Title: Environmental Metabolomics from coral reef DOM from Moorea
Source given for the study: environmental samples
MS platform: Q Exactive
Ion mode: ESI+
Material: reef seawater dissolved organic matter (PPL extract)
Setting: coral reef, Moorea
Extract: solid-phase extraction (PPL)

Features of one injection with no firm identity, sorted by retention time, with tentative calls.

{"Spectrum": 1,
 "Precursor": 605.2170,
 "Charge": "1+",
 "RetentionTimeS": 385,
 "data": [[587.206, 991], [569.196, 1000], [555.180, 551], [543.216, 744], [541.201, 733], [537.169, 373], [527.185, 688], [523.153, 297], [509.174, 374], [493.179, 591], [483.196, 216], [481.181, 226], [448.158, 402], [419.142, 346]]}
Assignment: Precursor loses H2O to 587.206, 2 H2O to 569.196, CH2O2 + H2O to 541.201. Candidate ion formulas, none certain: C23H38N2NaO15+ (100% of fragment height). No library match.

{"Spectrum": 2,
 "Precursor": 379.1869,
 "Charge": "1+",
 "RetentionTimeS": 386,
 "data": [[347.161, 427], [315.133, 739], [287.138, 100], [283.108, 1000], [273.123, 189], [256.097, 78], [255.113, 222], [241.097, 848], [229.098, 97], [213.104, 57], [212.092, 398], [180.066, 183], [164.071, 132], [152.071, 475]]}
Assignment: Precursor loses CH4O to 347.161. Small ions: 152.071 C8H10NO2+. Formula: undetermined. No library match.

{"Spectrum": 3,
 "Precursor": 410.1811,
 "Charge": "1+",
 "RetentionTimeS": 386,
 "data": [[410.180, 132, "C20H28NO8+ precursor"], [378.156, 1000, "C19H24NO7+"], [346.125, 717], [314.125, 271], [304.119, 106, "C16H18NO5+"], [286.131, 234], [277.144, 78, "C16H21O4+"], [245.117, 483, "C15H17O3+"], [217.123, 78, "C14H17O2+"], [215.107, 122, "C14H15O2+"], [203.107, 727, "C13H15O2+"], [168.102, 67, "C9H14NO2+"], [107.049, 69, "C7H7O+"], [94.065, 79, "C6H8N+"]]}
Assignment: Ion formula probably C20H28NO8+. Confidence 0.62.

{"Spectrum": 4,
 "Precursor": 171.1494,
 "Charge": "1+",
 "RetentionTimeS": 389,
 "data": [[171.149, 1000, "C9H19N2O+ precursor"], [153.128, 9], [139.076, 22], [139.003, 24], [111.117, 20], [111.081, 83, "C7H11O+"], [111.044, 13], [111.008, 12], [107.085, 8], [97.065, 17], [95.086, 15], [93.070, 26], [89.071, 712, "C3H9N2O+"], [83.086, 128, "C6H11+"]]}
Assignment: Likely formula C9H18N2O ([M+H]+, ion C9H19N2O+). Confidence 0.88.
Ranked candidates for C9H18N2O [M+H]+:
  3-Cyclohexyl-1,1-dimethylurea, CN(C)C(=O)NC1CCCCC1, p=14%
  1-Cyclohexyl-3-ethylurea, CCNC(=O)NC1CCCCC1, p=5%
  none of these, p=81%

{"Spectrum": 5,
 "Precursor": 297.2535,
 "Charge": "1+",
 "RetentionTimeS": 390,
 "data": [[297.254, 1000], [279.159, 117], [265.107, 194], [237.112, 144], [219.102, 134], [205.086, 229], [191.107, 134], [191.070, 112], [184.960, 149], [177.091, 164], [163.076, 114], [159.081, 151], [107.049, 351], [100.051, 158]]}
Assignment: Formula: undetermined. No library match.

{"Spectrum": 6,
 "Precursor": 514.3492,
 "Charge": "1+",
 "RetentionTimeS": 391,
 "data": [[514.350, 407, "C26H48N3O7+ precursor"], [482.322, 169, "C25H44N3O6+"], [482.228, 628], [422.170, 87], [355.260, 562, "C19H35N2O4+"], [354.275, 84, "C19H36N3O3+"], [259.202, 138, "C13H27N2O3+"], [242.175, 614, "C13H24NO3+"], [228.160, 84, "C12H22NO3+"], [146.118, 122, "C7H16NO2+"], [129.091, 144, "C7H13O2+"], [114.092, 1000, "C6H12NO+"], [107.049, 123, "C7H7O+"], [99.044, 167, "C5H7O2+"]]}
Assignment: Likely COC(=O)CCCCCNC(=O)CCCCCNC(=O)CCCCCNC(=O)CCCCC(=O)OC (C26H47N3O7, [M+H]+). Class: Fatty Acyls. Confidence 0.70.
Ranked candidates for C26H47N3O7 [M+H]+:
  COC(=O)CCCCCNC(=O)CCCCCNC(=O)CCCCCNC(=O)CCCCC(=O)OC, p=70%
  none of these, p=30%

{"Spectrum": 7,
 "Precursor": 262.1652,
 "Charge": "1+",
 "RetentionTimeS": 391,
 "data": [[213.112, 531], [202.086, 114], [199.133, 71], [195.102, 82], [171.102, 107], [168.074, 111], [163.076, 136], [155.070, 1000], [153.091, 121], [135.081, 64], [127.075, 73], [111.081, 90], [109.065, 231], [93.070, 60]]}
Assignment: Likely formula C12H20O5 ([M+NH4]+, ion C12H24NO5+). Some main peaks are unassigned, so the spectrum may be mixed.

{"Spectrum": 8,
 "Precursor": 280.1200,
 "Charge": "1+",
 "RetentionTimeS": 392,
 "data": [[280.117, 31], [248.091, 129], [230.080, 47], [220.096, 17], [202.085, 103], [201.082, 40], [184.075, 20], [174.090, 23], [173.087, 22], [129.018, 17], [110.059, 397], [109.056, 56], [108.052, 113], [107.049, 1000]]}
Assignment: Small ions: 107.049 C7H7O+. Formula: undetermined. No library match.

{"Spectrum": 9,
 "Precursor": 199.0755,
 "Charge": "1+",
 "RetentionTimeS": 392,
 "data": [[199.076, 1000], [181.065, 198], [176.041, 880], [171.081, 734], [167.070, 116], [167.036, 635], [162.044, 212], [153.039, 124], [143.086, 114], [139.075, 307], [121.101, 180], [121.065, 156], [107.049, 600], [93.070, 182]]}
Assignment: Ion formula probably C13H11O2+.

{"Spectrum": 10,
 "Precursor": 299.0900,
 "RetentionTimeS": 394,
 "data": [[299.089, 1000, "C15H16NaO5+ precursor"], [267.123, 721], [249.112, 212], [235.097, 275, "C13H15O4+"], [221.117, 191], [217.086, 172, "C13H13O3+"], [207.102, 152, "C12H15O3+"], [207.066, 182, "C11H11O4+"], [193.086, 212, "C11H13O3+"], [191.107, 227, "C12H15O2+"], [189.091, 282, "C12H13O2+"], [175.076, 228, "C11H11O2+"], [161.060, 257, "C10H9O2+"], [107.049, 147, "C7H7O+"]]}
Assignment: Ion formula probably C15H16NaO5+. Another ion of the same compound would help confirm this. Confidence 0.74.

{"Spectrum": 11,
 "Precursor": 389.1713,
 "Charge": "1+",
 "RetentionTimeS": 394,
 "data": [[361.176, 437, "C19H25N2O5+"], [357.142, 258], [344.032, 81], [329.149, 360], [325.108, 189, "C19H17O5+"], [315.132, 252], [297.122, 125, "C14H19NO6+•"], [287.139, 1000, "C16H19N2O3+"], [283.107, 531, "C16H15N2O3+"], [277.180, 162, "C17H25O3+"], [255.113, 834, "C15H15N2O2+"], [227.119, 169, "C14H15N2O+"], [199.039, 281, "C12H7O3+"], [107.049, 161, "C7H7O+"]]}
Assignment: Likely formula C20H24N2O6 ([M+H]+, ion C20H25N2O6+). Confidence 0.87.

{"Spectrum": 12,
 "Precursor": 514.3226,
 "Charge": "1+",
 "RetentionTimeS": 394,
 "data": [[482.322, 118], [369.239, 139], [337.212, 133], [259.201, 140], [256.155, 178, "C13H22NO4+"], [224.128, 185, "C12H18NO3+"], [210.149, 670, "C12H20NO2+"], [206.118, 156, "C12H16NO2+"], [182.154, 169, "C11H20NO+"], [129.091, 241, "C7H13O2+"], [114.092, 295], [100.112, 149], [96.081, 163], [87.044, 1000, "C4H7O2+"]]}
Assignment: Ion formula probably C23H48NO11+. A better scan would help confirm this. Confidence 0.89.

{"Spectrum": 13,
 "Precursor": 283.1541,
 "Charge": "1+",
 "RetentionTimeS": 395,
 "data": [[265.145, 367, "C15H21O4+"], [255.085, 307], [233.118, 353, "C14H17O3+"], [223.133, 504, "C13H19O3+"], [205.123, 868, "C13H17O2+"], [191.105, 331], [187.112, 333, "C13H15O+"], [181.086, 372, "C10H13O3+"], [163.076, 336, "C10H11O2+"], [145.101, 301, "C11H13+"], [135.081, 771, "C9H11O+"], [125.096, 367, "C8H13O+"], [107.086, 305, "C8H11+"], [107.049, 1000, "C7H7O+"]]}
Assignment: Likely formula C15H22O5 ([M+H]+, ion C15H23O5+). Confidence 0.85.
Ranked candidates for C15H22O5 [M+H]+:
  artemisinin, CC1CCC2C(C)C(=O)OC3OC4(C)CCC1C32OO4, p=29%
  3,4-dimethyl-5-carboxyethyl-2-furanhexanoic acid, Cc1c(CCCCCC(=O)O)oc(CCC(=O)O)c1C, p=5%
  CCC12CCC3C(C)CCC4CC(=O)OC(O1)C43OO2, p=4%
  CC1COC2OC3(C)CCC4C(C)C(=O)CC1C24OO3, p=4%
  none of these, p=58%

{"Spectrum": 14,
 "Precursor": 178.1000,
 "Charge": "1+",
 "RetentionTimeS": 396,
 "data": [[178.100, 1000, "C8H17ClNO+ precursor"], [146.060, 29], [142.123, 97, "C8H16NO+"], [125.096, 310], [124.112, 20], [107.086, 99], [100.112, 91, "C6H14N+"], [100.076, 70, "C5H10NO+"], [97.101, 649, "C7H13+"], [88.076, 19], [86.060, 90, "C4H8NO+"], [83.086, 402, "C6H11+"], [81.070, 43, "C6H9+"], [79.054, 31, "C6H7+"]]}
Assignment: Tentatively 8-chlorooctanamide, NC(=O)CCCCCCCCl (C8H16ClNO, [M+H]+). Class: Fatty Acyls. Confidence 0.64.
Ranked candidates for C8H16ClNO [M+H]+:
  8-chlorooctanamide, NC(=O)CCCCCCCCl, p=64%
  none of these, p=36%

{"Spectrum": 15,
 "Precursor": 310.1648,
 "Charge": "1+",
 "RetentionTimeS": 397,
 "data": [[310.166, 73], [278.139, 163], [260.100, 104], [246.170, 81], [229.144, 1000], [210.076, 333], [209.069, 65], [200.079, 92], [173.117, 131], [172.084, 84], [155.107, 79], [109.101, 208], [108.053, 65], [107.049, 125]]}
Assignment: Precursor loses CH4O to 278.139. Small ions: 173.117 C9H17O3+, 155.107 C9H15O2+, 109.101 C8H13+, 107.049 C7H7O+. Candidate ion formulas, none certain: C16H24NO5+ (79% of fragment height). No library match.
